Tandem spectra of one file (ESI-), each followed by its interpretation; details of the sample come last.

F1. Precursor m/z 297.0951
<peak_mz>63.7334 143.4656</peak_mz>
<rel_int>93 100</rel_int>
Ion formula probably C12H18NaO7-. This ion alone may not settle the call. The spectrum may be mixed. Retention 1586 s. Energy setting: 30.

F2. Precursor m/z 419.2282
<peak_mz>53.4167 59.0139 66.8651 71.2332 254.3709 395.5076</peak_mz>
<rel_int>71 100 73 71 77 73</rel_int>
Ion formula probably C20H35O9-. This scan alone may not settle the call. Some main peaks are unassigned, so the spectrum may be mixed. The spectrum may be mixed. Retention 1600 s. Energy setting: 30.

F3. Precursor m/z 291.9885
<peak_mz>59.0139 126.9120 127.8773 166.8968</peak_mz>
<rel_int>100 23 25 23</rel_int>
Reads as inorganic or metal-containing ion. This scan alone may not settle the call. (p = 0.78) The spectrum may be mixed. Retention 1601 s. Energy setting: 30.

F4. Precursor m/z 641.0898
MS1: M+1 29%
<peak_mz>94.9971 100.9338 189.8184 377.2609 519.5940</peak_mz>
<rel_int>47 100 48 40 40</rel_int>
Reads as inorganic or metal-containing ion. (p = 0.65). Retention 1654 s. Energy setting: 30.

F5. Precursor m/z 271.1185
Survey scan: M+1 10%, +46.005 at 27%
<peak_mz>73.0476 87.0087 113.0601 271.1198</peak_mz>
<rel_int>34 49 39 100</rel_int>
Ion formula probably C13H19O6-. (p = 0.52). Retention 1725 s. Energy setting: 30.
Annotated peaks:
87.0087 = C3H3O3-
113.0601 = C6H9O2-
271.1198 = C13H19O6- (precursor)

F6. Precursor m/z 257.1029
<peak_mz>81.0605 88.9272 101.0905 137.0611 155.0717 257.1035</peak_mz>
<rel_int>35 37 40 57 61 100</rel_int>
Ion formula probably C12H17O6-. (p = 0.85) The spectrum may be mixed. Retention 1742 s. Energy setting: 30.
Annotated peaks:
137.0611 = C8H9O2-
155.0717 = C8H11O3-
257.1035 = C12H17O6- (precursor)

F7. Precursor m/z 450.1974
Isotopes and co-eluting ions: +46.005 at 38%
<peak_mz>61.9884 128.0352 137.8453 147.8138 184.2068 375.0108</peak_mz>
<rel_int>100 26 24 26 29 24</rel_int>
Tentative formulas, best first: C19H32NO11- (score 0.62, explains 58%). If C19H32NO11-: fragments: 184.2068 C12H26N-, 128.0352 C5H6NO3-. Retention 1779 s. Energy setting: 30.

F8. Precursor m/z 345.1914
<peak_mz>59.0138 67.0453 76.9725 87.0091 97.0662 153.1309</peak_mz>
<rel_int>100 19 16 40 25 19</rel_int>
Ion formula probably C17H29O7-. (p = 0.88) The spectrum may be mixed. Retention 1800 s. Energy setting: 30.
Annotated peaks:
59.0138 = C2H3O2-
87.0091 = C3H3O3-
97.0662 = C6H9O-

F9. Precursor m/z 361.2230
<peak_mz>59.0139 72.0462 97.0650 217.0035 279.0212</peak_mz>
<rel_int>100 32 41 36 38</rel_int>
Ion formula probably C18H33O7-. (p = 0.72) The spectrum may be mixed. Retention 1800 s. Energy setting: 30.
Annotated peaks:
59.0139 = C2H3O2-
97.0650 = C6H9O-

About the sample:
Instrument: Thermo Orbitrap ID-X Tribrid
Run details: method: negative mode lipidomics, C18; run type: pooled QC; material: Worms; chromatography: Reversed phase; Thermo Accucore Vanquish C18+ UHPLC (100 x 2.1mm, 1.5um)
Data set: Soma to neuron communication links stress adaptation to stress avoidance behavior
